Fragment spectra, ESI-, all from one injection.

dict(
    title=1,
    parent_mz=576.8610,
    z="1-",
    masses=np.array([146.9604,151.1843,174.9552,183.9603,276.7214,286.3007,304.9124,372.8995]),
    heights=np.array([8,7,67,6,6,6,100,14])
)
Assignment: Reads as inorganic or metal-containing ion. (p = 0.80). Observed at 510 s. CE 35.

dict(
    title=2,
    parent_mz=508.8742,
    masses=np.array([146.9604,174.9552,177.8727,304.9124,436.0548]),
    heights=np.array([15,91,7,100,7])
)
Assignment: Reads as inorganic or metal-containing ion. (p = 0.80) The spectrum may be mixed. Observed at 510 s. CE 35.

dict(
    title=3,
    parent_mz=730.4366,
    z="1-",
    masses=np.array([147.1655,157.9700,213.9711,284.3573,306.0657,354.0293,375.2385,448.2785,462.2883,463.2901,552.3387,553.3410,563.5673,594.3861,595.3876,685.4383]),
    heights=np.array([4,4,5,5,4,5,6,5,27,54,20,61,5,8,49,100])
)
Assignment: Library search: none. Formula candidates: C37H64NO13- (score 0.21, explains 86%). Observed at 510 s. CE 35.

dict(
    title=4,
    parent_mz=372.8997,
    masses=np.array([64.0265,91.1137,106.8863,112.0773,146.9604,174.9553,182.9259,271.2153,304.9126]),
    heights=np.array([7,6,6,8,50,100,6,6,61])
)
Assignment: Reads as inorganic or metal-containing ion. (p = 0.80). Observed at 510 s. CE 35.

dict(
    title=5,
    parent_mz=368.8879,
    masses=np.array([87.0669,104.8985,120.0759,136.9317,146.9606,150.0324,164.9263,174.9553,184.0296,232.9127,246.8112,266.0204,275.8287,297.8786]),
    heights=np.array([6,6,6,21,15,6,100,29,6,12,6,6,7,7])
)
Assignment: Reads as inorganic or metal-containing ion. (p = 0.80) The spectrum may be mixed. Observed at 510 s. CE 35.

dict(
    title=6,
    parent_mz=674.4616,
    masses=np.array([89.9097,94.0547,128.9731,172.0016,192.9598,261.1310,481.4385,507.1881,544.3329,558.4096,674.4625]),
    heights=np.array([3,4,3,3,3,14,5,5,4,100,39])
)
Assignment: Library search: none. Formula candidates: C36H70NO6P2- (score 0.17, explains 86%). Observed at 511 s. CE 35.

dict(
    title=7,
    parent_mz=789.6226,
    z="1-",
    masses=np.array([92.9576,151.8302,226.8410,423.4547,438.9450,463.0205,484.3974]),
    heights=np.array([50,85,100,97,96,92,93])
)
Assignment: The ion is C48H85O8-. This scan alone may not settle the call. Much of the strong signal is not assigned to this ion. Observed at 511 s. CE 35.

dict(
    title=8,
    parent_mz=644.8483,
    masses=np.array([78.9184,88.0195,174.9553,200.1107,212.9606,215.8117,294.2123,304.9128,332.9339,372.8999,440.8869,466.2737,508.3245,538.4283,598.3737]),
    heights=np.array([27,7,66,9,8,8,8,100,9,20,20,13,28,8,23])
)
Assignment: Reads as inorganic or metal-containing ion. (p = 0.80). Observed at 511 s. CE 35.

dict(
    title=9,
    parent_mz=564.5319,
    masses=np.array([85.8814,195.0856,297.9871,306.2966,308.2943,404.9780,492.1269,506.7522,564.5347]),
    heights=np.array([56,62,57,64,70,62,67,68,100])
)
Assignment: Ion formula probably C36H70NO3-. This scan alone may not settle the call. Much of the strong signal is not assigned to this ion. Observed at 512 s. CE 35.

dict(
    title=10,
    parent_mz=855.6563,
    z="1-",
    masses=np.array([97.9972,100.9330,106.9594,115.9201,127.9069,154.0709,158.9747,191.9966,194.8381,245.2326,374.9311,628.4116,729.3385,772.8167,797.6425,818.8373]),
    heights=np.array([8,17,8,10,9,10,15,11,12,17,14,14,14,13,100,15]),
    ion=["","","","","","C4H12NO5-","","","","","","","","","C47H90O7P- (CH2N2O lost)",""]
)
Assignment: Ion formula probably C48H92N2O8P-. This scan alone may not settle the call. (p = 0.83). Observed at 513 s. CE 35.

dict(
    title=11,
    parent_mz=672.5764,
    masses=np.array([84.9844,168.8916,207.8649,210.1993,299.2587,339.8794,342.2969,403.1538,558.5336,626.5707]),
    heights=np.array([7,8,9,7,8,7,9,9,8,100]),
    ion=["","","","","C18H35O3-","","C20H40NO3-","","","C38H76NO5- (CH2O2 lost)"]
)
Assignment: Ion formula probably C39H78NO7-. (p = 0.75). Observed at 513 s. CE 35.

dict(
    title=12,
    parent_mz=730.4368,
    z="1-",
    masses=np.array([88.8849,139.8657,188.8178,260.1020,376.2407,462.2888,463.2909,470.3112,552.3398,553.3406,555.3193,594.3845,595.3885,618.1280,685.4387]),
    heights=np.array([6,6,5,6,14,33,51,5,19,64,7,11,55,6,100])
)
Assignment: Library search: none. Formula candidates: C37H64NO13- (score 0.19, explains 86%). Observed at 513 s. CE 35.

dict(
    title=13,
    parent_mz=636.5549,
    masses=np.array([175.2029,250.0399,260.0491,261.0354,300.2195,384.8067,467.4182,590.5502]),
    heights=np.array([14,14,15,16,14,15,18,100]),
    ion=["","","","","C16H30NO4-","","","C38H72NO3- (CH2O2 lost)"]
)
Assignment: Ion formula probably C39H74NO5-. (p = 0.75). Observed at 514 s. CE 35.

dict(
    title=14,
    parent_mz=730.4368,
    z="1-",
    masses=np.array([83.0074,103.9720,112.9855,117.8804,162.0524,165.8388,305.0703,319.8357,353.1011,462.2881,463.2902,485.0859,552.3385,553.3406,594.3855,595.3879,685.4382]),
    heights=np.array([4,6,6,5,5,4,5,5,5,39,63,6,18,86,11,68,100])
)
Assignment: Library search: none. Formula candidates: C37H64NO13- (score 0.43, explains 78%). Observed at 517 s. CE 35.

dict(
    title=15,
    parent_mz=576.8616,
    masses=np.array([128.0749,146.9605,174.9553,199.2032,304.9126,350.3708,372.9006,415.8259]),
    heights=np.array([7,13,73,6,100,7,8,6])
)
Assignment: Reads as inorganic or metal-containing ion. (p = 0.80). Observed at 517 s. CE 35.

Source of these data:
Species: Homo sapiens
MS platform: Obitrap ID-X Tribrid
Study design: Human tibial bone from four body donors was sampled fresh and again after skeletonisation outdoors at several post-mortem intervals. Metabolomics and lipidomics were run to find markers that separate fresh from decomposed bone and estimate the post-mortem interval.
Decomposition stage: Skeletonised
Method: HILIC, negative ESI, metabolomics
Time: 790 days post-mortem
Material: tibial bone
Clinical group: deceased body donor
Data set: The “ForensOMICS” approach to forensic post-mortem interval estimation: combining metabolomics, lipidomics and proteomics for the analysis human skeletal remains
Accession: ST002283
